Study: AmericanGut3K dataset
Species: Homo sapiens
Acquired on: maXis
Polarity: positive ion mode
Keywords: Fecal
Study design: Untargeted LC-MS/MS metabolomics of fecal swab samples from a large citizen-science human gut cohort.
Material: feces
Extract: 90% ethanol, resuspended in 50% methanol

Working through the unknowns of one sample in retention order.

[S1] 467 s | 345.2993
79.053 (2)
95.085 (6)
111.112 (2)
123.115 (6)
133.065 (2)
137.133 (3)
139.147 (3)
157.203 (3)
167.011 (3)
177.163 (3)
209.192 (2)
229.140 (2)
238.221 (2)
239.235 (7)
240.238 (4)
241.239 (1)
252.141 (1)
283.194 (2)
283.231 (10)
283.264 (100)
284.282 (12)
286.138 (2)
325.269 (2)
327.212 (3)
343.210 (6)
Best ion formula, uncertain: C20H41O4+. This scan alone may not settle the call. Confidence 0.89.
Structure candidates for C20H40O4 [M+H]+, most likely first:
- 2-(2-hydroxyethoxy)ethyl hexadecanoate, CCCCCCCCCCCCCCCC(=O)OCCOCCO 37%
- 14-(1-hydroxyethoxy)-3,3,14-trimethylpentadecanoic acid, CC(O)OC(C)(C)CCCCCCCCCCC(C)(C)CC(=O)O 14%
- something else 49%
Peak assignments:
- 283.264 C18H35O2+ loss of C2H6O2
- 95.085 C7H11+

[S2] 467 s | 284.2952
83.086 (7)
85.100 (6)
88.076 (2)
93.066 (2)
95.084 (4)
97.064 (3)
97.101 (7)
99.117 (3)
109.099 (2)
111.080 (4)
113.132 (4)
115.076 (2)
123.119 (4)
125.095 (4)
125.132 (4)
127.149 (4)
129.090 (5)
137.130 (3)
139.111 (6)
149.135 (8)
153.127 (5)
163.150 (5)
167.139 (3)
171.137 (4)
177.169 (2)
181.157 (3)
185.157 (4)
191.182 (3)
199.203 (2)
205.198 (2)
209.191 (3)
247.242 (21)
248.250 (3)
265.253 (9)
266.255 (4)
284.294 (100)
Likely formula C18H37NO ([M+H]+, ion C18H38NO+).

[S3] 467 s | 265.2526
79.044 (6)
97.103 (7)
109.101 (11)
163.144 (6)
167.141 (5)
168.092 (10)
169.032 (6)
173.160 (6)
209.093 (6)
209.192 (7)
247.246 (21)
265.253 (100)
Best ion formula, uncertain: C18H33O+.
